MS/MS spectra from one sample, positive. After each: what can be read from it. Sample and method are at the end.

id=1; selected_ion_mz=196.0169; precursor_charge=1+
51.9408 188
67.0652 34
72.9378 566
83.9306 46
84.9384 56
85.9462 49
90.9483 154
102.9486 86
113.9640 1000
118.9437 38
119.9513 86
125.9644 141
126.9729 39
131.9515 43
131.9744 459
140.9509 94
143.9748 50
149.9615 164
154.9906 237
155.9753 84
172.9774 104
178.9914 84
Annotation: Likely inorganic or metal-containing ion. Confidence 0.80. Retention 8.8 min.

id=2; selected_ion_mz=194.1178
58.0660 458 [C3H8N+]
82.9343 35
107.0498 73 [C7H7O+ loss of C4H9NO]
108.9612 56
109.9593 61
111.9686 58
135.0442 711 [C8H7O2+ loss of C3H9N]
141.9710 77
147.8418 36
149.0599 56 [C9H9O2+ loss of C2H7N]
170.9732 87
194.1176 1000 [C11H16NO2+ precursor]
Annotation: [M]+ of C11H16NO2; best candidate, uncertain: (4-carboxyphenyl)methyl-trimethylazanium, C[N+](C)(C)Cc1ccc(C(=O)O)cc1. Confidence 0.56. Retention 8.8 min.
Ranked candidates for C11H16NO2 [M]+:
  (4-carboxyphenyl)methyl-trimethylazanium, C[N+](C)(C)Cc1ccc(C(=O)O)cc1, p=56%
  (3-carboxyphenyl)methyl-trimethylazanium, C[N+](C)(C)Cc1cccc(C(=O)O)c1, p=6%
  something else, p=38%

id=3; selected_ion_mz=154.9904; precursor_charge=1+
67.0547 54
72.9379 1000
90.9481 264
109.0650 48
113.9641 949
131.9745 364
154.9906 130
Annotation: Likely inorganic or metal-containing ion. Confidence 0.80. Retention 8.9 min.

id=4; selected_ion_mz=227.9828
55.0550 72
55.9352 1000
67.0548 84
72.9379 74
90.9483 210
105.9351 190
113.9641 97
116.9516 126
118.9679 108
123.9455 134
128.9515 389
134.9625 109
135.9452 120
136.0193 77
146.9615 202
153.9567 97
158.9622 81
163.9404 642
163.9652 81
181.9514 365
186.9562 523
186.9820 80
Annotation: Likely inorganic or metal-containing ion. Confidence 0.80. Retention 8.9 min.

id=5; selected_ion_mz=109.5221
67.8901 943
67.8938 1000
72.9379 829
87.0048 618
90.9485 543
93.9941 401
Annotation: Likely inorganic or metal-containing ion. Confidence 0.80. Retention 8.9 min.

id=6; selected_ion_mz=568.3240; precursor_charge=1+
58.0659 345 [C3H8N+]
59.0738 489
60.0816 218 [C3H10N+]
71.0737 94
86.0971 544 [C5H12N+]
104.1075 960 [C5H14NO+]
106.8939 49
125.0004 312 [C2H6O4P+]
184.0733 1000 [C5H15NO4P+]
210.0903 53 [C7H17NO4P+]
256.0939 99
312.1233 77 [C18H18NO4+]
331.1008 69
368.1823 61
412.2099 84 [C17H35NO8P+]
415.1964 112
568.3254 521 [C26H51NO10P+ precursor]
Annotation: A weak lead: PC 18:1;O2, C26H50NO10P, [M+H]+. Confidence 0.67. Retention 8.9 min.

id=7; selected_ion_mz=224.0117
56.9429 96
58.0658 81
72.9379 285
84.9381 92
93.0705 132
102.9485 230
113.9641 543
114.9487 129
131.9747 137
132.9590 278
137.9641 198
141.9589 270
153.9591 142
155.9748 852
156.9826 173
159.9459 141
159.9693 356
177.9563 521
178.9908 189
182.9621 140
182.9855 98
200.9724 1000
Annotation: Likely inorganic or metal-containing ion. Confidence 0.80. Retention 8.9 min.

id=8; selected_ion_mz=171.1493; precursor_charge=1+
55.0551 224 [C4H7+]
69.0750 33
71.9301 26
72.0451 1000 [C3H6NO+ loss of C6H13N]
78.9977 163
81.0709 22
83.0861 207 [C6H11+ loss of C3H8N2O]
84.0450 55 [C4H6NO+ loss of C5H13N]
89.0716 832 [C3H9N2O+ loss of C6H10]
89.9410 31
97.0081 650
102.0135 37
107.9509 26
120.0238 304
125.9609 30
130.0081 422
130.0498 40
130.9662 85
143.0398 51
148.0185 500
148.9770 112
171.1493 903 [C9H19N2O+ precursor]
Annotation: C9H19N2O+; most likely C9H18N2O as [M+H]+. No structure assigned. Confidence 0.79. Retention 8.9 min.
Ranked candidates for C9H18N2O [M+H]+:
  3-Cyclohexyl-1,1-dimethylurea, CN(C)C(=O)NC1CCCCC1, p=43%
  something else, p=57%

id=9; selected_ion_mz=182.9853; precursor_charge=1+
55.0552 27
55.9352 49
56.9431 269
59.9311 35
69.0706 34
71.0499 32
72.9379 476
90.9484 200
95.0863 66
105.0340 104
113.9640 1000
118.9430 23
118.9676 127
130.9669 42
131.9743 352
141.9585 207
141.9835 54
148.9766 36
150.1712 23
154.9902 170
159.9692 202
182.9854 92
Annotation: Likely inorganic or metal-containing ion. Confidence 0.80. Retention 8.9 min.

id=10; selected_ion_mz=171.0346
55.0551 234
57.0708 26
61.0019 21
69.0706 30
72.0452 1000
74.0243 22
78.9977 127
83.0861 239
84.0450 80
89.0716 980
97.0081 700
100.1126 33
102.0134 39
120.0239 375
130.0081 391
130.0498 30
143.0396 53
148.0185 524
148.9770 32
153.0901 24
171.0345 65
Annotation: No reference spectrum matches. Formula: undetermined. Retention 8.9 min.

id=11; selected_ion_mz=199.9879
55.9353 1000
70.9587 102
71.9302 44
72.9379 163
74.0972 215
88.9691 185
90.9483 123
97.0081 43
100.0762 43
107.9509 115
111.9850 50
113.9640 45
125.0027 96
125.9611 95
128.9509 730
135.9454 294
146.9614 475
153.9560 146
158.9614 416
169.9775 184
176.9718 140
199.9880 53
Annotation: Likely inorganic or metal-containing ion. Confidence 0.80. Retention 8.9 min.

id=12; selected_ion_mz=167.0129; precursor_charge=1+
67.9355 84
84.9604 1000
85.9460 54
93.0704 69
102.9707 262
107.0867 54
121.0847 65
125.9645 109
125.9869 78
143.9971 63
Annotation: Likely inorganic or metal-containing ion. Confidence 0.80. Retention 8.9 min.

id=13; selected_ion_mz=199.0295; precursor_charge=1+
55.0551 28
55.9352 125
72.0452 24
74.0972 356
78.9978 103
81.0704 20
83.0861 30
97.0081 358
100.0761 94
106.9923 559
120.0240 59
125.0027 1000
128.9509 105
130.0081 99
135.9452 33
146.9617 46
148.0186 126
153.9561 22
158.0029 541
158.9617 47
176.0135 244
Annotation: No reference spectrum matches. Formula: undetermined. Retention 8.9 min.

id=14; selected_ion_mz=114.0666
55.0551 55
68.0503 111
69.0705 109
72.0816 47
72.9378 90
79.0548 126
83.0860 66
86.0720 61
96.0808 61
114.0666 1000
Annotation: The ion is C4H8N3O+. Retention 8.9 min.

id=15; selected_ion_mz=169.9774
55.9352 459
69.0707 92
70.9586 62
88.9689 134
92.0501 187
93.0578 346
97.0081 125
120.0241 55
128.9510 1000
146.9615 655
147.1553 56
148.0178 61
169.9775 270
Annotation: Likely inorganic or metal-containing ion. Confidence 0.80. Retention 8.9 min.

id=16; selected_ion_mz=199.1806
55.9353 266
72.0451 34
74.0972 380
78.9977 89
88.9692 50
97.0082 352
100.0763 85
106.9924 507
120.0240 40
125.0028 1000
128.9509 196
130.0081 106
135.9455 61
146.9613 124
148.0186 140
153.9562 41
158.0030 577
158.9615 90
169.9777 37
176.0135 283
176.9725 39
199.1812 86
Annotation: Ion formula probably C11H23N2O+. A better scan would help confirm this. Much of the strong signal is not assigned to this ion. Retention 8.9 min.

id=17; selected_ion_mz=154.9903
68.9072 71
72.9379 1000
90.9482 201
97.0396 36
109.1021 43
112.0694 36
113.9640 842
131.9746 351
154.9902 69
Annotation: Likely inorganic or metal-containing ion. Confidence 0.80. Retention 8.9 min.

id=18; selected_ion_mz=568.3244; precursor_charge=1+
58.0660 293 [C3H8N+]
59.0738 264
60.0816 224 [C3H10N+]
68.0452 27
71.0738 68
86.0971 502 [C5H12N+]
98.9842 31
104.1075 613 [C5H14NO+]
125.0000 200 [C2H6O4P+]
184.0734 1000 [C5H15NO4P+]
239.0912 28
312.1203 58
415.1964 46
423.2388 67 [C23H35O7+]
455.2268 70
568.3248 325 [C26H51NO10P+ precursor]
Annotation: A weak lead: PC 18:1;O2, C26H50NO10P, [M+H]+. Confidence 0.67. Retention 9.0 min.

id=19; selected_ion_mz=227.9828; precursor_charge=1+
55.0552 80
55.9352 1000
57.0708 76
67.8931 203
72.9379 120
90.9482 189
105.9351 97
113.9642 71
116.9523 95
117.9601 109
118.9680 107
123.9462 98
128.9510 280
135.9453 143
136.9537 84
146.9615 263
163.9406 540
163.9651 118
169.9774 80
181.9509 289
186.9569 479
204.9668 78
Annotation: Likely inorganic or metal-containing ion. Confidence 0.80. Retention 9.0 min.

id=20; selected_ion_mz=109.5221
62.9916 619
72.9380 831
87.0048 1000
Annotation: Likely inorganic or metal-containing ion. A better scan would help confirm this. Confidence 0.78. Retention 9.0 min.

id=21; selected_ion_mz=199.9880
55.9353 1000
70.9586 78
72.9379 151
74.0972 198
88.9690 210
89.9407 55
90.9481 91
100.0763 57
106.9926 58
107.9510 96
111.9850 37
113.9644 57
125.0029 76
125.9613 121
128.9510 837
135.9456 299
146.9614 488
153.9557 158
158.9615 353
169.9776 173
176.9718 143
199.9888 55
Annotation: Likely inorganic or metal-containing ion. Confidence 0.80. Retention 9.0 min.

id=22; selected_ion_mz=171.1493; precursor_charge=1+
55.0551 229 [C4H7+]
69.0739 45
71.9300 30
72.0452 1000 [C3H6NO+ loss of C6H13N]
78.9977 119
83.0862 219 [C6H11+ loss of C3H8N2O]
84.0450 69 [C4H6NO+ loss of C5H13N]
89.0716 927 [C3H9N2O+ loss of C6H10]
89.9403 26
93.0372 27
97.0082 689
102.0134 36
107.9506 44
120.0239 320
125.9610 38
130.0081 390
130.0500 45
130.9669 95
143.0401 54
148.0186 431
148.9771 129
171.1493 926 [C9H19N2O+ precursor]
Annotation: C9H19N2O+; most likely C9H18N2O as [M+H]+. No structure assigned. Confidence 0.79. Retention 9.0 min.
Ranked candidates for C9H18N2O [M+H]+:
  3-Cyclohexyl-1,1-dimethylurea, CN(C)C(=O)NC1CCCCC1, p=43%
  something else, p=57%

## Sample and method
Sample origin: Mus musculus domesticus
MS platform: Q Exactive
Material: serum
Study: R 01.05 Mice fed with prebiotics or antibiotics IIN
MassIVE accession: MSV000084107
